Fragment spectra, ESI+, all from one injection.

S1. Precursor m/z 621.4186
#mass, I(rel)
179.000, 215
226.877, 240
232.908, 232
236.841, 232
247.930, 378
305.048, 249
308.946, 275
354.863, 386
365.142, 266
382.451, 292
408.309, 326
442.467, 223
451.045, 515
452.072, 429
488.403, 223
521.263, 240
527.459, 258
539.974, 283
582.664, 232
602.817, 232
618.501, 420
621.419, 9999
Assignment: Ion formula probably C30H62NaO11+. Another ion of the same compound would help confirm this. It comes off at 294 s.

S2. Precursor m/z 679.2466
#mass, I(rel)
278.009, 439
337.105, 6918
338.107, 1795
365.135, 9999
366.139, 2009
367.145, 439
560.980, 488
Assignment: Ion formula probably C35H35N8O5S+. A better scan would help confirm this. It comes off at 296 s.
Structure candidates for C35H34N8O5S [M+H]+, most likely first: 0.14 [C-]#[N+]C(=Cc1cc2c(s1)-c1ccc(N(C)CCOC(=O)NCc3ccc(COc4nc(N)nc5nc[nH]c45)cc3)cc1C2(C)C)C(=O)OC; 0.07 COC(=O)C(C#N)=Cc1cc2c(s1)-c1ccc(N(C)CCOC(=O)NCc3ccc(COc4nc(N)nc5nc[nH]c45)cc3)cc1C2(C)C; 0.79 none of these

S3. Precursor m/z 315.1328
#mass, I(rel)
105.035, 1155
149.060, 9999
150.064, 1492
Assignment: Tentative formulas, best first: C17H19N2O4+ (64% of fragment height). It comes off at 298 s.

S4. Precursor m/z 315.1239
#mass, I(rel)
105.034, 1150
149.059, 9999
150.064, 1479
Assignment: [M+H]+ of C18H18O5; best candidate, uncertain: Diethylene glycol dibenzoate, O=C(OCCOCCOC(=O)c1ccccc1)c1ccccc1. It comes off at 310 s.
Peak formulas, by exact mass: 149.059 = C9H9O2+; 105.034 = C7H5O+
Structure candidates for C18H18O5 [M+H]+, most likely first: 0.62 Diethylene glycol dibenzoate, O=C(OCCOCCOC(=O)c1ccccc1)c1ccccc1; 0.38 none of these

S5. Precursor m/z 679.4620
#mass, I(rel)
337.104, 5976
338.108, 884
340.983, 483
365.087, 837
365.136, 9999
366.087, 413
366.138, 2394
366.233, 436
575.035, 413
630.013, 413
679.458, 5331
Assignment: Ion formula probably C33H68NaO12+. Another ion of the same compound would help confirm this. It comes off at 312 s.

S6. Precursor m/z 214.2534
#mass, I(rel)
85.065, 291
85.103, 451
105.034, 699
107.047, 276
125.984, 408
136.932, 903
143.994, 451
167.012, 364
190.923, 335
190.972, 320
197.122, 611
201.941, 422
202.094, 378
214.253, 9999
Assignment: The ion is C14H32N+. A better scan would help confirm this. It comes off at 314 s.

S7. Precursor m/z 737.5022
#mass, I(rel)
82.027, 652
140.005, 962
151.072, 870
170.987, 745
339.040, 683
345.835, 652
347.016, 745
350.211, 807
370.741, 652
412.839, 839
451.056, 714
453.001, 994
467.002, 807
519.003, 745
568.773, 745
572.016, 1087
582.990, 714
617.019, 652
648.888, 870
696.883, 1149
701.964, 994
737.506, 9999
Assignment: The ion is C36H74NaO13+. Another ion of the same compound would help confirm this. It comes off at 328 s.

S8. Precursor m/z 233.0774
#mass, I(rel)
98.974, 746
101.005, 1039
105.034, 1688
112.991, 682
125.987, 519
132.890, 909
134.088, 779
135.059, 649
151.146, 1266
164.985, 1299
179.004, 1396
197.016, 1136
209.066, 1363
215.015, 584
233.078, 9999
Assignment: Ion formula probably C11H14NaO4+. A better scan would help confirm this. It comes off at 331 s.

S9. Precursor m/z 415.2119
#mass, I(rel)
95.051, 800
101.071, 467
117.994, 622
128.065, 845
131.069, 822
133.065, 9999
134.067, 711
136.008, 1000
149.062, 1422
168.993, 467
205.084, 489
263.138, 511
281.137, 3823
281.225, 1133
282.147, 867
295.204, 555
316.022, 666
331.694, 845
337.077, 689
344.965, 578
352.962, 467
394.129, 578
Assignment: Ion formula probably C24H31O6+. It comes off at 336 s.
Peak formulas, by exact mass: 295.204 = C21H27O+; 281.225 = C21H29+; 281.137 = C15H21O5+; 133.065 = C9H9O+; 131.069 = C6H11O3+

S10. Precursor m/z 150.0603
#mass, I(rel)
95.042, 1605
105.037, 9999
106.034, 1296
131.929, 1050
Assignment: Ion formula probably C7H10NaO2+. What was isolated is the M+1 isotope of that ion. It comes off at 340 s.

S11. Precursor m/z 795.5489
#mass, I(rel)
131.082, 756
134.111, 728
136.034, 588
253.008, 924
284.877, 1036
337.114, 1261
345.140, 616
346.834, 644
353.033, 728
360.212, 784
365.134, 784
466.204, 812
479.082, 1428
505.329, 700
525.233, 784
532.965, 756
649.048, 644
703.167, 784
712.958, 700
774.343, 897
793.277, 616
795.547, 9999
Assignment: Ion formula probably C39H80NaO14+. Another ion of the same compound would help confirm this. It comes off at 345 s.

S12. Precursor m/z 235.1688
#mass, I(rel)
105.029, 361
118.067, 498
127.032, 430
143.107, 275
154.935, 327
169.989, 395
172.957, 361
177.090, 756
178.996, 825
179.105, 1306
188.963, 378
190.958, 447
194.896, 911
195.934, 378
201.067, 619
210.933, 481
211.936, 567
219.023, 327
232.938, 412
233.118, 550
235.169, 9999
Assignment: The ion is C15H23O2+. A better scan would help confirm this. It comes off at 347 s.

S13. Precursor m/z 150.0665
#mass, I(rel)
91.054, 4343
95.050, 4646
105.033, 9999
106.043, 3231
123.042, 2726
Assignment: Likely formula C7H7N3O ([M+H]+, ion C7H8N3O+). It comes off at 358 s.

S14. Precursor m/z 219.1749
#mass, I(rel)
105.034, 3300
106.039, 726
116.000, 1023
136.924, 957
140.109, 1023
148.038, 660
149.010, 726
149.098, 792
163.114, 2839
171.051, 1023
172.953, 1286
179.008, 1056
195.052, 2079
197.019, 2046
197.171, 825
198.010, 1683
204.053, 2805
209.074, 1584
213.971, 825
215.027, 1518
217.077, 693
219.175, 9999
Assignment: Ion formula probably C15H23O+. A better scan would help confirm this. Much of the strong signal is not assigned to this ion. It comes off at 360 s.

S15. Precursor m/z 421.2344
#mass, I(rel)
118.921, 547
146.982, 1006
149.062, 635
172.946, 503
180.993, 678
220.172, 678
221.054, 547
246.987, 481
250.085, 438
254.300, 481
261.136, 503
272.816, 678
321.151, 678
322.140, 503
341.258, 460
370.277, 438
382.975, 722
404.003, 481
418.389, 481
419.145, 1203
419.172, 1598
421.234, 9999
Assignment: The ion is C18H39NaO7P+. A better scan would help confirm this. It comes off at 360 s.

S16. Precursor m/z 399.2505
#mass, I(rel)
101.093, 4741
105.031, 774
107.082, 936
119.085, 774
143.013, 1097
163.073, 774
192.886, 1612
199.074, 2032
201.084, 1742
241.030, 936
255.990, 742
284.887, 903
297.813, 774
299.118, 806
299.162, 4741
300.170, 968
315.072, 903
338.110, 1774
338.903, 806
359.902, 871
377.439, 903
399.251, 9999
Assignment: The ion is C18H40O7P+. It comes off at 361 s.

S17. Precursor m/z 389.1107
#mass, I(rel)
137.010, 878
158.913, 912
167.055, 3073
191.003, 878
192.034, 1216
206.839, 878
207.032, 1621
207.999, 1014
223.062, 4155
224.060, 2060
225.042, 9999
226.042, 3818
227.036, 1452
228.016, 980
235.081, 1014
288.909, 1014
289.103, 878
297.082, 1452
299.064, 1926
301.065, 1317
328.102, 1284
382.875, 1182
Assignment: Ion formula probably C20H16F3N2O3+. It comes off at 372 s.
Peak formulas, by exact mass: 301.065 = C17H11F2O3+ (loss of C3H5FN2); 299.064 = C13H10F3N2O3+ (loss of C7H6); 225.042 = C13H7NO3+•; 192.034 = C6H6F2N2O3+•

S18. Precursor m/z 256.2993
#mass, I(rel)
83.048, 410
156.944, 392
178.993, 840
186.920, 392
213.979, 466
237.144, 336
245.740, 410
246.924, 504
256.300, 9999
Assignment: Ion formula probably C17H38N+. It comes off at 376 s.

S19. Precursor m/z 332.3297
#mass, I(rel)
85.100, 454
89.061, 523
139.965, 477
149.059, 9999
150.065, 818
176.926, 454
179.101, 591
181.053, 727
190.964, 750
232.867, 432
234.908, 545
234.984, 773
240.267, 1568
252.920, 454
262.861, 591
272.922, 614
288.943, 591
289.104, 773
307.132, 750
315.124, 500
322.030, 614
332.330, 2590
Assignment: The ion is C23H42N+. A better scan would help confirm this. Much of the strong signal is not assigned to this ion. It comes off at 379 s.

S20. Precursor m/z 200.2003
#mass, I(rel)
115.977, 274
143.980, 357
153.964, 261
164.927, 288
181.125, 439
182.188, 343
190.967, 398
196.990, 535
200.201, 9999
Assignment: The ion is C12H26NO+. A better scan would help confirm this. It comes off at 386 s.

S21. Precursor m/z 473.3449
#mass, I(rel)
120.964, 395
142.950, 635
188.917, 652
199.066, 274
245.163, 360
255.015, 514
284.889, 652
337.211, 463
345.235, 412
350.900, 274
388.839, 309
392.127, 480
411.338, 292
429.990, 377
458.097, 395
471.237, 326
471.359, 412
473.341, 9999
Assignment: Ion formula probably C24H50NaO7+. A better scan would help confirm this. It comes off at 387 s.

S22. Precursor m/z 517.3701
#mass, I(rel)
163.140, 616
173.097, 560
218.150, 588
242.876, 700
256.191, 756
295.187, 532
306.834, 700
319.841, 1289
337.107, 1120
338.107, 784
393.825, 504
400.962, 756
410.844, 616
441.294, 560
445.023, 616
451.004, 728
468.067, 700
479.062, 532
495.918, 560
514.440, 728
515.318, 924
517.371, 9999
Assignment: Ion formula probably C26H54NaO8+. A better scan would help confirm this. It comes off at 387 s.

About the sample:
Mass spectrometer: maXis
Run type: blank
Dataset: Danone fermentation study
Tags: fecal, fermentation, fermented foods
